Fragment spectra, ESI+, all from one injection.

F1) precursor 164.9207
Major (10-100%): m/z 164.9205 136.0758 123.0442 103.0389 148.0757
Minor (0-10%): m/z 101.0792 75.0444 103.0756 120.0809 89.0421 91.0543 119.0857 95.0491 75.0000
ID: No annotation. Elutes at 41 s.

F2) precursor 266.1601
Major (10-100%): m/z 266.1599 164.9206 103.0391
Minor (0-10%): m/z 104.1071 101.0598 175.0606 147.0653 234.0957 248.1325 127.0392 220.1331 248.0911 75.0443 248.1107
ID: Tentative composition C11H24NO6+. This scan alone may not settle the call. Confidence 0.87. Elutes at 45 s.
Peaks: 266.1599: C11H24NO6+ (precursor); 147.0653: C6H11O4+; 127.0392: C6H7O3+; 104.1071: C5H14NO+; 103.0391: C4H7O3+; 101.0598: C5H9O2+; 75.0443: C3H7O2+

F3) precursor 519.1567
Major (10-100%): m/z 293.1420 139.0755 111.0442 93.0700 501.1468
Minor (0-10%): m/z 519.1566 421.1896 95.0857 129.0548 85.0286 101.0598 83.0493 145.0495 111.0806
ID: Tentative formulas, best first: C26H28N2NaO6S+, score 0.52. Top candidate: [M+Na]+ of C26H28N2O6S. Under C26H28N2NaO6S+: fragments: 501.1468 C26H26N2NaO5S+, 421.1896 C26H26N2NaO2+, 145.0495 C6H9O4+, 139.0755 C8H11O2+, 129.0548 C6H9O3+, 111.0806 C7H11O+, 111.0442 C6H7O2+, 101.0598 C5H9O2+, 95.0857 C7H11+, 93.0700 C7H9+, 85.0286 C4H5O2+, 83.0493 C5H7O+. Mass differences fit H2O to 501.1468. Elutes at 47 s.

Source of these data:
Source given for the study: Ocean Environmental Samples
MS platform: Q Exactive
Sample metadata: method: Q Exactive
Study: 220420 EcoHABMBARI0421 EnvMetabOrbi
